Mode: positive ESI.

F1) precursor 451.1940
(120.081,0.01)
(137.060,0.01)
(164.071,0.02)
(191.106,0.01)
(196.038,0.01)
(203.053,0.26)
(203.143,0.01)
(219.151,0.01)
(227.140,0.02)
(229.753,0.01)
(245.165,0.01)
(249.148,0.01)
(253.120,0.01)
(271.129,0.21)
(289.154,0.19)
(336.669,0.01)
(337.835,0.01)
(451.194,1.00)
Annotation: Composition C21H32NaO9+; not identified further. A better scan would help confirm this. Observed at 4.9 min.

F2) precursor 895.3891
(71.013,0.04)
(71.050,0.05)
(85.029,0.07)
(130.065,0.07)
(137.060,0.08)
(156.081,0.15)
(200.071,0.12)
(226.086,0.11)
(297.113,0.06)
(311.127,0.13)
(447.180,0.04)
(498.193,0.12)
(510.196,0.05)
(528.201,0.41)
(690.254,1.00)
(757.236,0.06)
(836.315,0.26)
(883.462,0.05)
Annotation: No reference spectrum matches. No confident formula. Neutral losses: C3H9N to 836.315. Low-mass fragments fit 156.081 C11H10N+, 130.065 C9H8N+, 85.029 C4H5O2+. Observed at 4.9 min.

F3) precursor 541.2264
(275.162,0.15) C15H24NaO3+
(277.177,0.30) C15H26NaO3+
(289.053,0.12) C9H14NaO9+
(293.173,0.18) C15H26NaO4+
(455.227,0.10)
(457.290,0.04)
(497.235,0.47) C23H38NaO10+ (loss of CO2)
(541.224,1.00) C24H38NaO12+ (precursor)
Annotation: Likely formula C24H38O12 ([M+Na]+, ion C24H38NaO12+). Observed at 5.0 min.

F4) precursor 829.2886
(98.918,0.05)
(197.024,0.05)
(345.091,0.05) C25H13O2+
(381.114,0.10) C16H22NaO9+
(381.234,0.07)
(386.799,0.05)
(395.131,0.12) C17H24NaO9+
(423.165,0.05) C21H27O9+
(440.143,0.12) C22H25NaO8+•
(622.941,0.06)
(667.234,0.47) C33H40NaO13+
(696.810,0.07)
(829.285,1.00) C39H50NaO18+ (precursor)
Annotation: Tentative composition C39H50NaO18+. A better scan would help confirm this. Observed at 5.0 min.

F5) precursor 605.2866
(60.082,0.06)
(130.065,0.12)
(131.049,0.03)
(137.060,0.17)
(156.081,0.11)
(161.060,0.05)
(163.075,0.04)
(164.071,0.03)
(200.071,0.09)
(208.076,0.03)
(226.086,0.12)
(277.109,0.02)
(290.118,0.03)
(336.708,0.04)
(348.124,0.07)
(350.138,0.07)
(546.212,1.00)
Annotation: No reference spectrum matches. Tentative formulas, best first: C34H41N2O8+ (score 0.09, explains 81%). Neutral losses: C3H9N to 546.212. Low-mass fragments fit 156.081 C11H10N+, 130.065 C9H8N+. Observed at 5.0 min.

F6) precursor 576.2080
(85.029,0.03)
(109.028,0.02)
(121.065,0.07) C8H9O+
(127.039,0.05) C6H7O3+
(145.028,0.05) C9H5O2+
(152.107,0.12) C9H14NO+
(177.055,0.92) C10H9O3+
(178.086,0.04)
(328.154,1.00) C19H22NO4+
(356.171,0.05) C17H26NO7+
(400.160,0.32) C18H26NO9+
(576.208,0.05) C28H34NO12+ (precursor)
Annotation: Likely formula C28H33NO12 ([M+H]+, ion C28H34NO12+). Likely class: Cinnamic acids and derivatives. Observed at 5.0 min.

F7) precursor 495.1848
(74.945,0.05)
(151.076,0.08) C9H11O2+
(167.070,0.08) C9H11O3+
(215.111,0.06)
(338.071,0.07)
(372.857,0.07)
(409.184,0.09) C19H30NaO8+ (loss of C3H2O3)
(414.498,0.07)
(451.194,0.72) C21H32NaO9+ (loss of CO2)
(495.184,1.00) C22H32NaO11+ (precursor)
Annotation: Likely formula C22H32O11 ([M+Na]+, ion C22H32NaO11+). A better scan would help confirm this. Observed at 5.1 min.

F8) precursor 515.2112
(80.982,0.03) HO5+
(92.110,0.02)
(123.119,0.03)
(141.150,0.02)
(147.832,0.03)
(221.154,0.19) C14H21O2+
(312.096,0.03)
(332.303,0.03)
(372.119,0.14)
(400.115,0.03)
(429.210,0.05) C19H34NaO9+ (loss of C3H2O3)
(471.220,0.61) C21H36NaO10+ (loss of CO2)
(498.538,0.03)
(515.210,1.00) C22H36NaO12+ (precursor)
Annotation: Tentative composition C22H36NaO12+. A better scan would help confirm this. Observed at 5.1 min.

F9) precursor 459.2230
(71.050,0.09) C4H7O+
(85.029,0.15) C4H5O2+
(95.086,0.10) C7H11+
(97.029,0.05) C5H5O2+
(105.019,0.13) C3H5O4+
(107.086,0.07) C8H11+
(109.101,0.38) C8H13+
(119.086,0.22) C9H11+
(121.102,0.09) C9H13+
(123.081,0.05) C8H11O+
(123.117,0.19) C9H15+
(127.039,0.14) C6H7O3+
(133.101,0.15) C10H13+
(135.117,0.54) C10H15+
(137.096,0.09) C9H13O+
(145.050,0.06) C6H9O4+
(151.076,0.15) C9H11O2+
(151.148,0.05) C11H19+
(175.148,0.48) C13H19+
(191.107,0.07) C12H15O2+
(193.159,0.69) C13H21O+
(211.169,1.00) C13H23O2+
Annotation: [M+H]+ of C22H34O10; a weak lead is CC1=CC(=O)CC(C)(C)C1CCC(C)OC1OC(COC(=O)CC(=O)O)C(O)C(O)C1O or something close to it. Likely class: Fatty Acyls. Observed at 5.1 min.
Chance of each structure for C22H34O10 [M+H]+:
CC1=CC(=O)CC(C)(C)C1CCC(C)OC1OC(COC(=O)CC(=O)O)C(O)C(O)C1O, p=69%
something else, p=31%

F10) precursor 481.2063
(65.993,0.02)
(68.952,0.02)
(85.029,0.02) C4H5O2+
(95.087,0.02)
(99.081,0.02) C6H11O+
(100.877,0.02)
(109.102,0.03) C8H13+
(123.117,0.02) C9H15+
(125.096,0.03) C8H13O+
(137.060,0.08) C8H9O2+
(139.112,0.03) C9H15O+
(151.075,0.31) C9H11O2+
(191.108,0.05)
(233.151,0.06) C13H22NaO2+
(336.675,0.04)
(336.709,0.04)
(395.202,0.13)
(419.204,0.03) C21H32NaO7+ (loss of CH2O3)
(437.215,0.39) C21H34NaO8+ (loss of CO2)
(481.204,1.00) C22H34NaO10+ (precursor)
Annotation: Likely formula C22H34O10 ([M+Na]+, ion C22H34NaO10+). A better scan would help confirm this. Observed at 5.1 min.
Chance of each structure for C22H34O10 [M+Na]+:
CC1=CC(=O)CC(C)(C)C1CCC(C)OC1OC(COC(=O)CC(=O)O)C(O)C(O)C1O, p=14%
something else, p=86%

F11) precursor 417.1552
(56.989,0.03)
(81.102,0.04)
(123.128,0.03)
(167.070,1.00) C9H11O3+
(173.060,0.14) C11H9O2+
(181.049,0.57) C9H9O4+
(189.204,0.04)
(191.070,0.25) C11H11O3+
(195.065,0.05) C10H11O4+
(233.081,0.18) C13H13O4+
(235.097,0.07) C13H15O4+
(299.823,0.04)
(313.146,0.04)
(313.184,0.05)
(336.656,0.05)
(387.143,0.19) C21H23O7+ (loss of CH2O)
(417.155,0.32) C22H25O8+ (precursor)
Annotation: Tentatively Ciwujiatone, COc1cc(C(=O)C2COC(c3cc(OC)c(O)c(OC)c3)C2CO)cc(OC)c1O (C22H26O9, [M+H-H2O]+). Likely class: Furanoid lignans. Observed at 5.1 min.
Chance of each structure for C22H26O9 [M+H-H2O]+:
Ciwujiatone, COc1cc(C(=O)C2COC(c3cc(OC)c(O)c(OC)c3)C2CO)cc(OC)c1O, p=59%
COc1cc(C2OCC3C2COC3(O)c2cc(OC)c(O)c(OC)c2)cc(OC)c1O (in silico), p=3%
something else, p=38%

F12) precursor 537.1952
(97.990,0.04)
(137.061,0.05)
(148.944,0.04)
(245.064,0.24) C8H14NaO7+
(249.149,0.10) C15H21O3+
(271.131,0.13) C15H20NaO3+
(289.053,1.00) C9H14NaO9+
(289.083,0.07)
(336.698,0.08)
(422.472,0.04)
(447.009,0.05)
(493.205,0.11) C23H34NaO10+ (loss of CO2)
(537.195,0.77) C24H34NaO12+ (precursor)
Annotation: Tentative composition C24H34NaO12+. Observed at 5.2 min.

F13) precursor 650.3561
(86.097,0.26) C5H12N+
(120.081,0.12) C8H10N+
(124.040,0.13) C6H6NO2+
(199.181,0.20) C11H23N2O+
(220.097,0.10) C12H14NO3+
(227.175,0.14) C12H23N2O2+
(243.113,0.12) C14H15N2O2+
(249.123,0.57) C13H17N2O3+
(295.164,0.04) C15H23N2O4+
(356.197,0.34) C20H26N3O3+
(362.207,0.59) C19H28N3O4+
(378.181,0.09) C22H24N3O3+
(390.202,0.23) C20H28N3O5+
(396.192,0.12) C22H26N3O4+
(424.187,0.19) C23H26N3O5+
(475.292,0.26) C25H39N4O5+
(503.286,1.00) C26H39N4O6+
(519.259,0.04)
(537.271,0.45) C29H37N4O6+
(622.360,0.09) C34H48N5O6+ (loss of CO)
(632.342,0.06) C35H46N5O6+ (loss of H2O)
(650.355,0.35) C35H48N5O7+ (precursor)
Annotation: Likely formula C35H47N5O7 ([M+H]+, ion C35H48N5O7+). Observed at 5.3 min.

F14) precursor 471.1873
(85.029,0.11) C4H5O2+
(105.018,0.06) C3H5O4+
(105.070,0.05) C8H9+
(109.029,0.06) C6H5O2+
(109.065,0.04) C7H9O+
(119.086,0.34) C9H11+
(127.039,0.08) C6H7O3+
(133.101,0.05) C10H13+
(159.117,0.23) C12H15+
(161.132,1.00) C12H17+
(165.091,0.06) C10H13O2+
(177.114,0.03)
(177.128,0.15) C12H17O+
(187.112,0.07) C13H15O+
(194.875,0.03)
(205.122,0.34) C13H17O2+
(223.132,0.23) C13H19O3+
(278.785,0.03)
(293.345,0.03)
(336.684,0.04)
(336.719,0.07)
(362.172,0.04)
Annotation: Tentative composition C22H31O11+. Observed at 5.3 min.

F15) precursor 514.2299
(69.034,0.05) C4H5O+
(145.101,0.02)
(168.824,0.02)
(171.117,0.04)
(175.076,0.08) C11H11O2+
(185.132,0.07) C14H17+
(191.033,0.02)
(195.117,0.19) C15H15+
(195.892,0.02)
(213.127,1.00) C15H17O+
(231.138,0.69) C15H19O2+
Annotation: Tentative composition C24H36NO11+. A better scan would help confirm this. Observed at 5.3 min.

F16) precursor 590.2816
(73.961,0.02)
(85.029,0.06) C4H5O2+
(103.039,0.06) C4H7O3+
(109.102,1.00) C8H13+
(127.039,0.08) C6H7O3+
(145.050,0.11) C6H9O4+
(145.193,0.03)
(161.097,0.05) C11H13O+
(163.060,0.07) C6H11O5+
(179.107,0.26) C11H15O2+
(233.164,0.02)
(249.150,0.15) C15H21O3+
(307.102,0.03)
(393.778,0.02)
(549.757,0.03)
Annotation: Tentative composition C27H44NO13+. Another ion of the same compound would help confirm this. Observed at 5.3 min.

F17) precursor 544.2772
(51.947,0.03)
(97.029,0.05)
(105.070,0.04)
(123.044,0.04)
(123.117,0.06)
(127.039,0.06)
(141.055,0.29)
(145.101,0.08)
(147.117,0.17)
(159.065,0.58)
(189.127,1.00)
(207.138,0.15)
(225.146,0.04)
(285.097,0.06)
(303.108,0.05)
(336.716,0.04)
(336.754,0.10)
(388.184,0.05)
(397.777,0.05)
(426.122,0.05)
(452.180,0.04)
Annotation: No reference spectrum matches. Tentative formulas, best first: C26H42NO11+ (score 0.15, explains 76%). Low-mass fragments fit 147.117 C11H15+, 145.101 C11H13+, 141.055 C7H9O3+, 127.039 C6H7O3+, 123.117 C9H15+. Observed at 5.5 min.

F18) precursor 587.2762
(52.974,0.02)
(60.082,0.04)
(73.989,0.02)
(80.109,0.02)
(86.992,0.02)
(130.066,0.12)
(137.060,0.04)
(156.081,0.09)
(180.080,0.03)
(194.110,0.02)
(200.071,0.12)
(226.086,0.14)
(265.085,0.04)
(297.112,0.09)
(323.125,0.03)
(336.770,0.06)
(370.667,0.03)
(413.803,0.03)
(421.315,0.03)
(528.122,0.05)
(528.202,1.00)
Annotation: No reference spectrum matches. No confident formula. Neutral losses: C3H9N to 528.202. Low-mass fragments fit 156.081 C11H10N+, 130.066 C9H8N+. Observed at 5.5 min.

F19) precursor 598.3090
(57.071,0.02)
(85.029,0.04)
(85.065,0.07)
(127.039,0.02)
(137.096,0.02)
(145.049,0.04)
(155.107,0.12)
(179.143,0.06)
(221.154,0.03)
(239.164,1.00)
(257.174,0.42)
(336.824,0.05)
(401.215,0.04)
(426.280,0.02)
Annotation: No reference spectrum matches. No confident formula. Low-mass fragments fit 155.107 C9H15O2+, 85.065 C5H9O+. Observed at 5.7 min.

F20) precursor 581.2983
(72.081,0.52) C4H10N+
(86.097,0.13) C5H12N+
(120.081,0.15) C8H10N+
(128.107,0.59) C7H14NO+
(146.060,0.92) C9H8NO+
(156.102,0.28) C8H14NO2+
(160.112,0.06) C11H14N+
(182.081,0.07) C9H12NO3+
(189.138,0.08) C12H17N2+
(217.134,0.44) C13H17N2O+
(245.128,1.00) C14H17N2O2+
(259.145,0.06) C15H19N2O2+
(261.123,0.22) C14H17N2O3+
(281.150,0.12) C14H21N2O4+
(282.112,0.27) C17H16NO3+
(299.138,0.08)
(301.155,0.32) C17H21N2O3+
(307.128,0.12) C15H19N2O5+
(369.180,0.09) C21H25N2O4+
(372.229,0.12) C21H30N3O3+
(400.221,0.06)
(426.202,0.17) C23H28N3O5+
Annotation: Likely formula C31H40N4O7 ([M+H]+, ion C31H41N4O7+). Observed at 5.9 min.

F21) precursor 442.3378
(57.034,0.08) C3H5O+
(59.050,1.00) C3H7O+
(101.097,0.03)
(115.076,0.04) C6H11O2+
(117.091,0.66) C6H13O2+
(175.133,0.24) C9H19O3+
(233.175,0.06) C12H25O4+
(336.822,0.02)
(425.311,0.05) C21H45O8+ (loss of NH3)
Annotation: Likely PPG (7), CC(O)COC(C)COC(C)COC(C)COC(C)COC(C)COC(C)CO (C21H44O8, [M+NH4]+). Likely class: Organooxygen compounds. Observed at 6.2 min.
Chance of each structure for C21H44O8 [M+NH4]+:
PPG (7), CC(O)COC(C)COC(C)COC(C)COC(C)COC(C)COC(C)CO, p=86%
CC(O)COCC(C)OCC(C)OCC(C)OCC(C)OCC(C)OCC(C)O, p=3%
something else, p=11%

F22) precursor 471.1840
(61.093,0.02)
(123.905,0.02)
(188.971,0.03)
(195.063,0.09) C8H12NaO4+
(213.073,0.08) C8H14NaO5+
(281.100,0.28) C12H18NaO6+
(299.109,0.20) C12H20NaO7+
(367.136,0.16) C16H24NaO8+
(385.147,0.12) C16H26NaO9+ (loss of C4H6O2)
(468.836,0.02)
(471.183,1.00) C20H32NaO11+ (precursor)
Annotation: Likely CC(O)CC(=O)OC(C)CC(=O)OC(C)CC(=O)OC(C)CC(=O)OC(C)CC(=O)O (C20H32O11, [M+Na]+). Likely class: Carboxylic acids and derivatives. Observed at 6.3 min.
Chance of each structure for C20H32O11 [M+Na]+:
CC(O)CC(=O)OC(C)CC(=O)OC(C)CC(=O)OC(C)CC(=O)OC(C)CC(=O)O, p=78%
something else, p=22%

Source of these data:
Source: Epiphyllum oxypetalum
MS platform: Orbitrap Fusion
Sample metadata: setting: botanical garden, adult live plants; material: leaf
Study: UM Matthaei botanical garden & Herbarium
